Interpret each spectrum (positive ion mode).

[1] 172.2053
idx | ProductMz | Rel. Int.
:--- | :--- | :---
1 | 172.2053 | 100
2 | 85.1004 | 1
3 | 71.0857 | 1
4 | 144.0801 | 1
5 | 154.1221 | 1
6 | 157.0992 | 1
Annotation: The ion is C11H26N+. Elutes at 6.7 min.

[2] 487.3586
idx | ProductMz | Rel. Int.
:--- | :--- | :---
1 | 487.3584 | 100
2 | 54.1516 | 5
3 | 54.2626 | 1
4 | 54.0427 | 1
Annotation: The ion is C25H52NaO7+. Another ion of the same compound would help confirm this. Elutes at 11.1 min.

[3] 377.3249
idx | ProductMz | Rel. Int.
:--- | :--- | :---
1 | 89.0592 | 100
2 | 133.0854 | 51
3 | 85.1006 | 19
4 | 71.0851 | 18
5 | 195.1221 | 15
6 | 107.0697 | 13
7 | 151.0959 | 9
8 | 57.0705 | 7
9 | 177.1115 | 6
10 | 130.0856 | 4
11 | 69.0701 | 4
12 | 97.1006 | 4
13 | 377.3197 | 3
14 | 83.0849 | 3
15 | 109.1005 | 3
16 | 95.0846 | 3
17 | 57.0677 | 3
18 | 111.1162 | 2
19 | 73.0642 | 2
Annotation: [M+H]+ of C21H44O5; a weak lead is 2-[2-[2-(2-tridecoxyethoxy)ethoxy]ethoxy]ethanol, CCCCCCCCCCCCCOCCOCCOCCOCCO or something close to it. Class: Organooxygen compounds. Elutes at 11.2 min.
Assigned peaks: 195.1221 C8H19O5+ (C13H26 lost) | 151.0959 C6H15O4+ | 107.0697 C4H11O3+ | 85.1006 C6H13+ | 71.0851 C5H11+ | 57.0705 C4H9+
Structure candidates for C21H44O5 [M+H]+, most likely first: 2-[2-[2-(2-tridecoxyethoxy)ethoxy]ethoxy]ethanol, CCCCCCCCCCCCCOCCOCCOCCOCCO: 0.57 | none of these: 0.43

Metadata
Source given for the study: environmental samples
Acquired on: LTQ Orbitrap Elite
Study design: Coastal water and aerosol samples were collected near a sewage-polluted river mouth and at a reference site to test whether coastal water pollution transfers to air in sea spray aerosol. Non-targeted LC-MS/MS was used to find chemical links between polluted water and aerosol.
Sample metadata: material: sea spray aerosol on filter
Title: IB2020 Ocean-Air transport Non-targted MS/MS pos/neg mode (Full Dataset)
